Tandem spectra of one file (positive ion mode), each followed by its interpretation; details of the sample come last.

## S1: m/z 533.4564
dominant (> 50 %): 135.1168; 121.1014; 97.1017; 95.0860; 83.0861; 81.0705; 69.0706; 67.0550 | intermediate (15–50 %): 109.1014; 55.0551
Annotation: Best ion formula, uncertain: C34H61O4+. Observed at 19.3 min.
Assigned peaks: 135.1168 = C10H15+ | 121.1014 = C9H13+ | 109.1014 = C8H13+ | 97.1017 = C7H13+ | 95.0860 = C7H11+ | 83.0861 = C6H11+ | 81.0705 = C6H9+ | 69.0706 = C5H9+ | 67.0550 = C5H7+ | 55.0551 = C4H7+

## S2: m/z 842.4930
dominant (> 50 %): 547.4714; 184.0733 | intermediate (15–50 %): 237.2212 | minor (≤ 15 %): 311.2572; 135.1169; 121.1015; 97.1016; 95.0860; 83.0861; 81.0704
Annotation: Low-mass fragments fit 135.1169 C10H15+, 121.1015 C9H13+, 97.1016 C7H13+, 95.0860 C7H11+, 83.0861 C6H11+, 81.0704 C6H9+. Observed at 19.3 min.

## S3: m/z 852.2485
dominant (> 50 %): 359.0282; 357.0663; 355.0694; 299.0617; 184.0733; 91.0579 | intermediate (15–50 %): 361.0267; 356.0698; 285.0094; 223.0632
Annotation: Likely siloxane background ion. Observed at 19.3 min.

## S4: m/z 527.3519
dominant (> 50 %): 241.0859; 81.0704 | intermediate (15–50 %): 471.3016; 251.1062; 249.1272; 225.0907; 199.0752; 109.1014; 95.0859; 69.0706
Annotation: Ranked ion formulas (unconfirmed): C28H51N2O5S+ (score 0.13, explains 100%). Low-mass fragments fit 109.1014 C8H13+, 95.0859 C7H11+, 81.0704 C6H9+, 69.0706 C5H9+. Observed at 19.4 min.

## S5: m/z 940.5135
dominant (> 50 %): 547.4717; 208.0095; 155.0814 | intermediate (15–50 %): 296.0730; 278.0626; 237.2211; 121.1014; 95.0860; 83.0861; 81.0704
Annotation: Low-mass fragments fit 121.1014 C9H13+, 95.0860 C7H11+, 83.0861 C6H11+, 81.0704 C6H9+. Observed at 19.4 min.

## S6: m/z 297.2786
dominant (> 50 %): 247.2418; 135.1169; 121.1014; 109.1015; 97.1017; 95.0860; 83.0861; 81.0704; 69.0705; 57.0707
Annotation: Tentatively the lipid FA 18:1 methyl ester (C19H36O2, [M+H]+). Observed at 19.4 min.
Assigned peaks: 247.2418 = C18H31+ | 135.1169 = C10H15+ | 121.1014 = C9H13+ | 109.1015 = C8H13+ | 97.1017 = C7H13+ | 95.0860 = C7H11+ | 83.0861 = C6H11+ | 81.0704 = C6H9+ | 69.0705 = C5H9+ | 57.0707 = C4H9+

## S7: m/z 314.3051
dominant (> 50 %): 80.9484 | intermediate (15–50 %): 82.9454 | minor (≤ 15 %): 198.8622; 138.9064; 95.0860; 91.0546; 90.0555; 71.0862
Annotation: Best ion formula, uncertain: C19H40NO2+. Much of the strong signal is not assigned to this ion. Observed at 19.4 min.

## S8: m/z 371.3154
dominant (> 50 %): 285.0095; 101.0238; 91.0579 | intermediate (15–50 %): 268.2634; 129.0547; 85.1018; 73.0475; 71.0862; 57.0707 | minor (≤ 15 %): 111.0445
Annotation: C22H43O4+; most likely C22H42O4 as [M+H]+. No structure assigned. Much of the strong signal is not assigned to this ion. Observed at 19.5 min.

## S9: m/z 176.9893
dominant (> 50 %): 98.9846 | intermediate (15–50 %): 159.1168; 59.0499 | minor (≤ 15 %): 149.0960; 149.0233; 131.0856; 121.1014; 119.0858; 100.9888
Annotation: No annotation. Observed at 19.6 min.

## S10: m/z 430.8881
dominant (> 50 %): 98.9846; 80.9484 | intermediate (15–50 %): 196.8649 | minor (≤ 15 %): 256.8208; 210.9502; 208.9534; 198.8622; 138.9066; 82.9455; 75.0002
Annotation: Likely inorganic or metal-containing ion. Observed at 19.6 min.

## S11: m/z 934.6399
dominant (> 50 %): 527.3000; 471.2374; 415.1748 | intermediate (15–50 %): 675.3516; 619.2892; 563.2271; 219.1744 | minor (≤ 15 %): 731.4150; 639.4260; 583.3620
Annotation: Tentatively CC(C)(C)c1cc(CCC(=O)OCC(CO)(COC(=O)CCc2cc(C(C)(C)C)c(O)c(C(C)(C)C)c2)COC(=O)CCc2cc(C(C)(C)C)c(O)c(C(C)(C)C)c2)cc(C(C)(C)C)c1O (C56H84O10, [M+NH4]+). Observed at 19.6 min.
Assigned peaks: 639.4260 = C39H59O7+ | 527.3000 = C31H43O7+ | 471.2374 = C27H35O7+ | 415.1748 = C23H27O7+ | 219.1744 = C15H23O+
Chance of each structure for C56H84O10 [M+NH4]+: CC(C)(C)c1cc(CCC(=O)OCC(CO)(COC(=O)CCc2cc(C(C)(C)C)c(O)c(C(C)(C)C)c2)COC(=O)CCc2cc(C(C)(C)C)c(O)c(C(C)(C)C)c2)cc(C(C)(C)C)c1O: 70% | other: 30%

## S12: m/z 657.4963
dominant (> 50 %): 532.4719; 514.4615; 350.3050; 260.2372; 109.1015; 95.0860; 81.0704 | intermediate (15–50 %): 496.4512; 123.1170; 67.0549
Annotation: Ion formula C36H70N2O6P+; adduct and structure open. Observed at 19.8 min.
Assigned peaks: 496.4512 = C34H58NO+ | 260.2372 = C18H30N+ | 123.1170 = C9H15+ | 109.1015 = C8H13+ | 95.0860 = C7H11+ | 81.0704 = C6H9+ | 67.0549 = C5H7+

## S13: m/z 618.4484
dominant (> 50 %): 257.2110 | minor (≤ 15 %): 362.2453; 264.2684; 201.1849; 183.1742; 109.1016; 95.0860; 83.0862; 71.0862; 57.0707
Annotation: Tentatively the lipid PE O-28:2 (C33H64NO7P, [M+H]+). Observed at 19.8 min.
Assigned peaks: 362.2453 = C18H37NO4P+ | 264.2684 = C18H34N+ | 257.2110 = C15H29O3+ | 201.1849 = C12H25O2+ | 183.1742 = C12H23O+ | 109.1016 = C8H13+ | 95.0860 = C7H11+ | 83.0862 = C6H11+ | 71.0862 = C5H11+ | 57.0707 = C4H9+

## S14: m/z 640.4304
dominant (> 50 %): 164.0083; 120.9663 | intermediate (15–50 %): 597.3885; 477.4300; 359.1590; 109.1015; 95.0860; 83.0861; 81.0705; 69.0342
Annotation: Ion formula C33H64NNaO7P+; adduct and structure open. Likely class: Glycerophospholipids. Observed at 19.9 min.
Assigned peaks: 164.0083 = C2H8NNaO4P+ | 109.1015 = C8H13+ | 95.0860 = C7H11+ | 83.0861 = C6H11+ | 81.0705 = C6H9+ | 69.0342 = C4H5O+

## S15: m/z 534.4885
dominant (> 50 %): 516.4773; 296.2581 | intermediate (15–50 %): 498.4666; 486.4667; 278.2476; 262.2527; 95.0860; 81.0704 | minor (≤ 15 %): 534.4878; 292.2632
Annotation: Probably Cer 34:3;O2, C34H63NO3, as [M+H]+. Observed at 19.9 min.
Assigned peaks: 534.4878 = C34H64NO3+ precursor | 516.4773 = C34H62NO2+ | 498.4666 = C34H60NO+ | 486.4667 = C33H60NO+ | 262.2527 = C18H32N+ | 95.0860 = C7H11+ | 81.0704 = C6H9+

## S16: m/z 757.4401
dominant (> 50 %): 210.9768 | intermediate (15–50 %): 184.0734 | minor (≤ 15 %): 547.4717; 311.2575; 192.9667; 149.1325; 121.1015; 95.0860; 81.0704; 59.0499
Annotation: Low-mass fragments fit 95.0860 C7H11+, 81.0704 C6H9+. Observed at 19.9 min.

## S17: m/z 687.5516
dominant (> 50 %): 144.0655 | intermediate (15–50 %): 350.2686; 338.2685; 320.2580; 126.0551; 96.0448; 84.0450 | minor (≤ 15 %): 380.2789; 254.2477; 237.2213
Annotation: C38H75N2O8+; most likely C38H74N2O8 as [M+H]+. No structure assigned. Observed at 19.9 min.
Assigned peaks: 254.2477 = C16H32NO+ | 237.2213 = C16H29O+ | 144.0655 = C6H10NO3+ | 126.0551 = C6H8NO2+ | 96.0448 = C5H6NO+ | 84.0450 = C4H6NO+
Chance of each structure for C38H74N2O8 [M+H]+: CC(C)CCCCCCCCCCC(O)CC(=O)NC1C(O)OC(CO)C(O)C1NC(=O)CC(O)CCCCCCCCCCC(C)C (in silico): 6% | CCCCCCCCCCCCCC(O)CC(=O)NC1C(O)OC(CO)C(O)C1NC(=O)CC(O)CCCCCCCCCCCCC (in silico): 5% | other: 89%

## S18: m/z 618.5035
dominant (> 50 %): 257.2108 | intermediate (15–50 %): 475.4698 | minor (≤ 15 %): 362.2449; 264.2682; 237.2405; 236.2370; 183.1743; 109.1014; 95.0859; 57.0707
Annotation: Best ion formula, uncertain: C34H70N2O5P+. What was isolated is the M+1 isotope of that ion. Observed at 20.0 min.

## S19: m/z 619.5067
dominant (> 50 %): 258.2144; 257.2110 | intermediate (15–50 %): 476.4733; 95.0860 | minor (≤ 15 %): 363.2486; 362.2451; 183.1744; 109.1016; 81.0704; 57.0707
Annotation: Low-mass fragments fit 109.1016 C8H13+, 95.0860 C7H11+, 81.0704 C6H9+. Observed at 20.0 min.

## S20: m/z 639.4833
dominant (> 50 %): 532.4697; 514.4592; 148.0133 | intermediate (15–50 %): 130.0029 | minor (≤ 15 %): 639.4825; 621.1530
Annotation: C34H69N2NaO5P+; most likely C34H69N2O5P as [M+Na]+. No structure assigned. This ion alone may not settle the call. Observed at 20.0 min.
Assigned peaks: 639.4825 = C34H69N2NaO5P+ precursor | 514.4592 = C32H61NNaO2+ | 148.0133 = C2H8NNaO3P+

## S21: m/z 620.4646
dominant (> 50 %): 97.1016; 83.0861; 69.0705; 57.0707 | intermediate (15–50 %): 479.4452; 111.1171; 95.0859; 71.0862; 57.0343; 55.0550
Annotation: Probably PE O-28:1, C33H66NO7P, as [M+H]+. Observed at 20.0 min.
Assigned peaks: 111.1171 = C8H15+ | 97.1016 = C7H13+ | 95.0859 = C7H11+ | 83.0861 = C6H11+ | 71.0862 = C5H11+ | 69.0705 = C5H9+ | 57.0707 = C4H9+ | 57.0343 = C3H5O+ | 55.0550 = C4H7+

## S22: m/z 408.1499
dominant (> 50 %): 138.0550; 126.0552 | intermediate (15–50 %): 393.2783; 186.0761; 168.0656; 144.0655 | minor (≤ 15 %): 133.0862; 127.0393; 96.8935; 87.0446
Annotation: C16H26NO11+; most likely C16H25NO11 as [M+H]+. No structure assigned. Likely class: Organooxygen compounds. Observed at 20.1 min.
Assigned peaks: 186.0761 = C8H12NO4+ | 168.0656 = C8H10NO3+ | 144.0655 = C6H10NO3+ | 138.0550 = C7H8NO2+ | 133.0862 = C6H13O3+ | 127.0393 = C6H7O3+ | 126.0552 = C6H8NO2+

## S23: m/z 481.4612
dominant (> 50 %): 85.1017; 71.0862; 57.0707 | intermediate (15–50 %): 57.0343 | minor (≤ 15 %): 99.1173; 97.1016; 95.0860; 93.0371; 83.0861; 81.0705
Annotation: Low-mass fragments fit 99.1173 C7H15+, 97.1016 C7H13+, 95.0860 C7H11+, 85.1017 C6H13+, 83.0861 C6H11+, 81.0705 C6H9+, 71.0862 C5H11+. Observed at 20.1 min.

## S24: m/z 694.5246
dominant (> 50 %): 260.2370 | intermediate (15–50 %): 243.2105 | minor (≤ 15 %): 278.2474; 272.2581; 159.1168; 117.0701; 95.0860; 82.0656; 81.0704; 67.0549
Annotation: Ion formula C40H72NO8+; adduct and structure open. Observed at 20.2 min.

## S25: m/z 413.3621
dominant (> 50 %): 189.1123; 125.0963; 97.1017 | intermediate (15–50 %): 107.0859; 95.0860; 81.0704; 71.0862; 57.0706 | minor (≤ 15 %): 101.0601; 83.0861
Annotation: C25H49O4+; most likely C25H48O4 as [M+H]+. No structure assigned. Likely class: Fatty Acyls. Observed at 20.2 min.
Assigned peaks: 189.1123 = C9H17O4+ | 125.0963 = C8H13O+ | 107.0859 = C8H11+ | 101.0601 = C5H9O2+ | 97.1017 = C7H13+ | 95.0860 = C7H11+ | 83.0861 = C6H11+ | 81.0704 = C6H9+ | 71.0862 = C5H11+ | 57.0706 = C4H9+
Chance of each structure for C25H48O4 [M+H]+: CCCCCCCCCCCCCCCCOC(=O)CCCCCCCC(=O)O (in silico): 6% | 9-(14-methylpentadecoxy)-9-oxononanoic acid, CC(C)CCCCCCCCCCCCCOC(=O)CCCCCCCC(=O)O: 5% | dioctyl nonanedioate, CCCCCCCCOC(=O)CCCCCCCC(=O)OCCCCCCCC: 4% | 9-(2-hexyldecoxy)-9-oxononanoic acid, CCCCCCCCC(CCCCCC)COC(=O)CCCCCCCC(=O)O: 4% | Bis(2-ethylhexyl) nonanedioate, CCCCC(CC)COC(=O)CCCCCCCC(=O)OCC(CC)CCCC: 3% | other: 78%

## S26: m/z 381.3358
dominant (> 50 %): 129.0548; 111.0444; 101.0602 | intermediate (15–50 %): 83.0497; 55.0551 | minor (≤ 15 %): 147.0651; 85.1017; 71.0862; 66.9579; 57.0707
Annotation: Best ion formula, uncertain: C24H45O3+. Observed at 20.2 min.
Assigned peaks: 129.0548 = C6H9O3+ | 111.0444 = C6H7O2+ | 101.0602 = C5H9O2+ | 85.1017 = C6H13+ | 83.0497 = C5H7O+ | 71.0862 = C5H11+ | 57.0707 = C4H9+ | 55.0551 = C4H7+

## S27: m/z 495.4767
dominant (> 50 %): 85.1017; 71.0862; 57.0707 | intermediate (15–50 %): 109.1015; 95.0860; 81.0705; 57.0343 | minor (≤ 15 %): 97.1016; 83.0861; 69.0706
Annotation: Low-mass fragments fit 109.1015 C8H13+, 97.1016 C7H13+, 95.0860 C7H11+, 85.1017 C6H13+, 83.0861 C6H11+, 81.0705 C6H9+, 71.0862 C5H11+, 69.0706 C5H9+. Observed at 20.3 min.

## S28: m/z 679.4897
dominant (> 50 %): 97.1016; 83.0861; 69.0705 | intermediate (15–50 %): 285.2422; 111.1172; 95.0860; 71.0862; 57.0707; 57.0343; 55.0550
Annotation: Best ion formula, uncertain: C36H72O9P+. Observed at 20.3 min.
Assigned peaks: 111.1172 = C8H15+ | 97.1016 = C7H13+ | 95.0860 = C7H11+ | 83.0861 = C6H11+ | 71.0862 = C5H11+ | 69.0705 = C5H9+ | 57.0707 = C4H9+ | 57.0343 = C3H5O+ | 55.0550 = C4H7+

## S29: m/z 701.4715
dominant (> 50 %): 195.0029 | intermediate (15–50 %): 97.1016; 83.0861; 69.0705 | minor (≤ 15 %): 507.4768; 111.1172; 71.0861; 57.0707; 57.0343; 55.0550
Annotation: Best ion formula, uncertain: C36H71NaO9P+. Observed at 20.4 min.
Assigned peaks: 195.0029 = C3H9NaO6P+ | 111.1172 = C8H15+ | 97.1016 = C7H13+ | 83.0861 = C6H11+ | 71.0861 = C5H11+ | 69.0705 = C5H9+ | 57.0707 = C4H9+ | 57.0343 = C3H5O+ | 55.0550 = C4H7+

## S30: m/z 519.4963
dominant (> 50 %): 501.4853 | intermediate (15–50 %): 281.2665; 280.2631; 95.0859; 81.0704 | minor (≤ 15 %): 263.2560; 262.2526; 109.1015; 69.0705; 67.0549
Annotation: Best ion formula, uncertain: C34H64NO2+. What was isolated is the M+1 isotope of that ion. Observed at 20.4 min.

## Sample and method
Source given for the study: Bathymodiolus antarcticus|1684310
Instrument: Q Exactive
Preparation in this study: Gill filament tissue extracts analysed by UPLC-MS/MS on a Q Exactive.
Material: gill filament
Study: MetaboLights MTBLS746 - GNPS Spatial metabolomics of in situ, host-microbe interactions (UPLC-MS/MS assay)
Repository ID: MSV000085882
